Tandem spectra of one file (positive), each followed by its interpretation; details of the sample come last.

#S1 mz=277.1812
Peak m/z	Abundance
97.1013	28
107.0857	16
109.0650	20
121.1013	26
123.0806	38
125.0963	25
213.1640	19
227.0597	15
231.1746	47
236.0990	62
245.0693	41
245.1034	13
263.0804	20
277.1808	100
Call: The ion is C17H25O3+. RT 3.9 min.
Ranked candidates for C17H24O3 [M+H]+: 13-Keto-8(14)-Podocarpen-18-oic acid, CC1(C(=O)O)CCCC2(C)C3CCC(=O)C=C3CCC12, p=44% | something else, p=56%

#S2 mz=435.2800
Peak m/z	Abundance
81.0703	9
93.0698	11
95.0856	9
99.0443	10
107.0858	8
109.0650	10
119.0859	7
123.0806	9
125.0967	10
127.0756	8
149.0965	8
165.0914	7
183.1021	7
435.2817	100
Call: Small ions: 125.0967 C8H13O+, 107.0858 C8H11+, 95.0856 C7H11+, 93.0698 C7H9+, 81.0703 C6H9+. Formula: undetermined. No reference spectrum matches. RT 3.9 min.

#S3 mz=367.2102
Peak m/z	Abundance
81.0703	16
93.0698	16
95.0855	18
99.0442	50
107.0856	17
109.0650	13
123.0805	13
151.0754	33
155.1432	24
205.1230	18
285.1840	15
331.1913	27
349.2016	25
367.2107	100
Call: Precursor loses H2O to 349.2016. Ion formula probably C20H31O6+. This scan alone may not settle the call. RT 4.1 min.

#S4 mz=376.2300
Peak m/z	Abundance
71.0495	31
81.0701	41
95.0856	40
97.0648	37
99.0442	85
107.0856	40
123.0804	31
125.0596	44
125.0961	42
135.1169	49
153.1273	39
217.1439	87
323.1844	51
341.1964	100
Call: Small ions: 135.1169 C10H15+, 107.0856 C8H11+, 95.0856 C7H11+, 81.0701 C6H9+, 71.0495 C4H7O+. Formula: undetermined. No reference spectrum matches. RT 4.0 min.

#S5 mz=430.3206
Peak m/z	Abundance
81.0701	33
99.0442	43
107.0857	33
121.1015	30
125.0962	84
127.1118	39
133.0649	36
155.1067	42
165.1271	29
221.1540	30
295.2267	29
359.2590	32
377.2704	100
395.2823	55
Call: Precursor loses H2O + NH3 to 395.2823. Small ions: 107.0857 C8H11+, 81.0701 C6H9+. Formula: undetermined. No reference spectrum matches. RT 4.1 min.

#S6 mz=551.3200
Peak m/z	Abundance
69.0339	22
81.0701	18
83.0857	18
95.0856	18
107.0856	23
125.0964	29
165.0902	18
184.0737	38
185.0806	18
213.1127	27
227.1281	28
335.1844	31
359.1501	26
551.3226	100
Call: Small ions: 125.0964 C8H13O+, 107.0856 C8H11+, 95.0856 C7H11+, 81.0701 C6H9+, 69.0339 C4H5O+. Formula: undetermined. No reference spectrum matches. RT 4.0 min.

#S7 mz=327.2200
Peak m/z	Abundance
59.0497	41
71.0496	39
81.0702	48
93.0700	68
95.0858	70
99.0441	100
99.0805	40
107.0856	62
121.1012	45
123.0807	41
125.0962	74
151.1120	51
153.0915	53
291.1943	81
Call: Small ions: 107.0856 C8H11+, 95.0858 C7H11+, 93.0700 C7H9+, 81.0702 C6H9+, 59.0497 C3H7O+. Formula: undetermined. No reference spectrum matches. RT 3.9 min.

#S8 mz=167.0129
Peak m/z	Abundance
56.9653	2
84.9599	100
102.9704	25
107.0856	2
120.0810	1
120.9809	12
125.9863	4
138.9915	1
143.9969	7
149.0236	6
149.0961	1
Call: Likely inorganic or metal-containing ion. RT 3.9 min.

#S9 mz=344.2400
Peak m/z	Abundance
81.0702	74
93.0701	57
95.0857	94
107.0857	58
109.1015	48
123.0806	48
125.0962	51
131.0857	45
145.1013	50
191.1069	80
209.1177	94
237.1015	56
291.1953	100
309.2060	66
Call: The ion is C16H35NNaO5+. Another ion of the same compound would help confirm this. RT 3.9 min.

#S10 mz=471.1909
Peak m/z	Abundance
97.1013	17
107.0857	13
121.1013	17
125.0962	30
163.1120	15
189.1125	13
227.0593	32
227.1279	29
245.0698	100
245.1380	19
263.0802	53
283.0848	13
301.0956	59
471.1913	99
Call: Small ions: 107.0857 C8H11+, 97.1013 C7H13+. Ranked ion formulas (unconfirmed): C28H27N2O5+ 0.14. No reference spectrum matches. RT 3.9 min.

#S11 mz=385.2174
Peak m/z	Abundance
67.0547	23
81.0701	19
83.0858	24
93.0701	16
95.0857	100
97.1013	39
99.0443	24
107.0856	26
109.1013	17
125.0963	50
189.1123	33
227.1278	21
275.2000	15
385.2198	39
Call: Small ions: 107.0856 C8H11+, 97.1013 C7H13+, 95.0857 C7H11+, 83.0858 C6H11+, 67.0547 C5H7+. Ranked ion formulas (unconfirmed): C15H33N2O9+ 0.08. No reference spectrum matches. RT 4.0 min.

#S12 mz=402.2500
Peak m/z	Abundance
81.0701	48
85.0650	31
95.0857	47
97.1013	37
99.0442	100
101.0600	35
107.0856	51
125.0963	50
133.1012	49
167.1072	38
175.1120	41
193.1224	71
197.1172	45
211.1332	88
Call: Likely formula C20H32O7 ([M+NH4]+, ion C20H36NO7+). RT 4.0 min.

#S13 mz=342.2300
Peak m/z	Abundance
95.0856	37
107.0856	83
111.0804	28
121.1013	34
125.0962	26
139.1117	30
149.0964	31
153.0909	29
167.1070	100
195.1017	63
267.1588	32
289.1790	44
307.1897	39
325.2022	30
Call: Small ions: 107.0856 C8H11+, 95.0856 C7H11+. Formula: undetermined. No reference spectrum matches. RT 4.0 min.

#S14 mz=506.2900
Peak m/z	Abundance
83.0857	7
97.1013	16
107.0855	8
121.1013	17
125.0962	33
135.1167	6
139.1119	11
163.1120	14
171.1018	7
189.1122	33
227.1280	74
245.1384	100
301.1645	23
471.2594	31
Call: Small ions: 135.1167 C10H15+, 107.0855 C8H11+, 97.1013 C7H13+, 83.0857 C6H11+. Formula: undetermined. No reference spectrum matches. RT 3.9 min.

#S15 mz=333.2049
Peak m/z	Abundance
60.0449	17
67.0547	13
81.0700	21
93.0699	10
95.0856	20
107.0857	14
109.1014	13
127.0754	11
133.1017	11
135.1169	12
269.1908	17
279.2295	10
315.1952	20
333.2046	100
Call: Precursor loses H2O to 315.1952. The ion is C20H29O4+. This scan alone may not settle the call. RT 4.0 min.

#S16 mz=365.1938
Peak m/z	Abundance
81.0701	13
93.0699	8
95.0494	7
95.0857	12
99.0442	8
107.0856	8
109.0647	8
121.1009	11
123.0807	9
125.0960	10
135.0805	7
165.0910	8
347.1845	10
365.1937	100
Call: Precursor loses H2O to 347.1845. Small ions: 107.0856 C8H11+, 95.0857 C7H11+, 93.0699 C7H9+, 81.0701 C6H9+. Ranked ion formulas (unconfirmed): C20H29O6+ 0.64; C18H30NaO6+ 0.11. The first would be C20H28O6 as [M+H]+. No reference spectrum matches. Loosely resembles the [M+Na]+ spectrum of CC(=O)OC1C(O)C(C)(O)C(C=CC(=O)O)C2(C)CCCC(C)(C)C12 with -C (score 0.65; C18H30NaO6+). RT 3.8 min.

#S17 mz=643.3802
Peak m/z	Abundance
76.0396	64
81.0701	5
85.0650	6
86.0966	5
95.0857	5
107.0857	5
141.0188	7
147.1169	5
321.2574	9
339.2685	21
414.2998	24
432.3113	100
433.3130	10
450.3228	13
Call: Tentatively Glycochenodeoxycholic acid 3-glucuronide, CC(CCC(=O)NCC(=O)O)C1CCC2C3C(O)CC4CC(OC5OC(C(=O)O)C(O)C(O)C5O)CCC4(C)C3CCC12C or a related isomer (C32H51NO11, [M+NH4]+). Likely class: Steroids and steroid derivatives. RT 3.9 min.
Ranked candidates for C32H51NO11 [M+NH4]+: Glycochenodeoxycholic acid 3-glucuronide, CC(CCC(=O)NCC(=O)O)C1CCC2C3C(O)CC4CC(OC5OC(C(=O)O)C(O)C(O)C5O)CCC4(C)C3CCC12C, p=33% | something else, p=67%

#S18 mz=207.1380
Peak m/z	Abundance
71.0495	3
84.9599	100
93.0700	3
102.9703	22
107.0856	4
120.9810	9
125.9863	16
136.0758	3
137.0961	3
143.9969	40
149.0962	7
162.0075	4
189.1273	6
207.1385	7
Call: The ion is C13H19O2+. This scan alone may not settle the call. Some main peaks are unassigned, so the spectrum may be mixed. RT 4.1 min.

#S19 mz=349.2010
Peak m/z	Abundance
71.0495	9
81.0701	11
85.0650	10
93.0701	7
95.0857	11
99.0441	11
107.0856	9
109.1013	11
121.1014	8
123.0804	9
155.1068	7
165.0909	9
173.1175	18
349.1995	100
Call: Ion formula probably C18H30NaO5+. RT 3.9 min.

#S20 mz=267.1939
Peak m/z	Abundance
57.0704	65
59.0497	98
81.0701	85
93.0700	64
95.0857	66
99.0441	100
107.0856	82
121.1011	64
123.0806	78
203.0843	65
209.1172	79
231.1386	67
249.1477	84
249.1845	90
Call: Precursor loses H2O to 249.1845. Likely formula C16H26O3 ([M+H]+, ion C16H27O3+). RT 4.0 min.

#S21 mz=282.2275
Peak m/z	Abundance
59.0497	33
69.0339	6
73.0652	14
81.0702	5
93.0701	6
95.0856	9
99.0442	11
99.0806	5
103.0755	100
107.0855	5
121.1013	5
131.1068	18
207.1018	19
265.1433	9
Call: Small ions: 81.0702 C6H9+, 73.0652 C4H9O+, 69.0339 C4H5O+, 59.0497 C3H7O+. Formula: undetermined. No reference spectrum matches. RT 4.0 min.

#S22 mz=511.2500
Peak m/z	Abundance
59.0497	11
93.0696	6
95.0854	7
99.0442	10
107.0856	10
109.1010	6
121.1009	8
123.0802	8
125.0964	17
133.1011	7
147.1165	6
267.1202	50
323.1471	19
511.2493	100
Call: Ion formula probably C24H40NaO10+. RT 4.0 min.

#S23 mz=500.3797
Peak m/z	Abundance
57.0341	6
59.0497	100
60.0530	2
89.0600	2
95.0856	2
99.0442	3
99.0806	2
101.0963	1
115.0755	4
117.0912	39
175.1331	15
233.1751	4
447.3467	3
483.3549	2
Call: Likely PPG (8), CC(O)COC(C)COC(C)COC(C)COC(C)COC(C)COC(C)COC(C)CO (C24H50O9, [M+NH4]+). Likely class: Organooxygen compounds. RT 3.9 min.
Ranked candidates for C24H50O9 [M+NH4]+: PPG (8), CC(O)COC(C)COC(C)COC(C)COC(C)COC(C)COC(C)COC(C)CO, p=72% | CC(O)COC(C)COC(C)COC(C)COCC(C)OCC(C)OCC(C)OCC(C)O, p=6% | something else, p=22%

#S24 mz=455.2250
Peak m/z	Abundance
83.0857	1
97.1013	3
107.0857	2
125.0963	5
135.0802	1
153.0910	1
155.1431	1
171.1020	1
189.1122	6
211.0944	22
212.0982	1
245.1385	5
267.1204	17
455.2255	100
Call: Ion formula probably C21H36NaO9+. RT 4.0 min.

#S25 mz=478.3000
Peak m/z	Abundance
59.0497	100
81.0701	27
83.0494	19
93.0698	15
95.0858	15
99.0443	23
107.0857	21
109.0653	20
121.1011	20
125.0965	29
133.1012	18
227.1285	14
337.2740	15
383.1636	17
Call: Likely formula C23H40O9 ([M+NH4]+, ion C23H44NO9+). RT 4.0 min.

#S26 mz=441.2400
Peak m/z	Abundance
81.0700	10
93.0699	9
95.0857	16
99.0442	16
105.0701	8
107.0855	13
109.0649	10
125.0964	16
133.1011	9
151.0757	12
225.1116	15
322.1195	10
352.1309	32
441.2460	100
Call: Small ions: 107.0855 C8H11+, 105.0701 C8H9+, 95.0857 C7H11+, 93.0699 C7H9+, 81.0700 C6H9+. Ranked ion formulas (unconfirmed): C25H33N2O5+ 0.14. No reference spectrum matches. RT 4.0 min.

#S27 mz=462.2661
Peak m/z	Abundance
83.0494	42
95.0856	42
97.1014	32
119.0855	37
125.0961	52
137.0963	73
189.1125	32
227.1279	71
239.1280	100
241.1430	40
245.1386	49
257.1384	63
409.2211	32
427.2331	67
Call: Small ions: 119.0855 C9H11+, 97.1014 C7H13+, 95.0856 C7H11+. Formula: undetermined. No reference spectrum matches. RT 4.1 min.

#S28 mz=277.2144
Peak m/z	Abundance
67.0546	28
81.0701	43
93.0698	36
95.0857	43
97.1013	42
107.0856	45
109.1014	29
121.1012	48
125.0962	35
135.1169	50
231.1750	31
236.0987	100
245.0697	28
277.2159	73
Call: Ion formula probably C18H29O2+. RT 4.0 min.

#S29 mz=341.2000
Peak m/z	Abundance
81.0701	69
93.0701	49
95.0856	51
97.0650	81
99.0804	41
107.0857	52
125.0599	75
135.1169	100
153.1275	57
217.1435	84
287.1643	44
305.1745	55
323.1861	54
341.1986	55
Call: Small ions: 135.1169 C10H15+, 107.0857 C8H11+, 95.0856 C7H11+, 93.0701 C7H9+, 81.0701 C6H9+. Formula: undetermined. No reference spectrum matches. RT 4.0 min.

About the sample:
Species: Homo sapiens
Mass spectrometer: Q Exactive
Material: vagina
Method: C18 positive ESI, Q Exactive
Extract: ethanol-water (9:1)
Clinical group: healthy
Project: Amerindians UrbanizationGradient
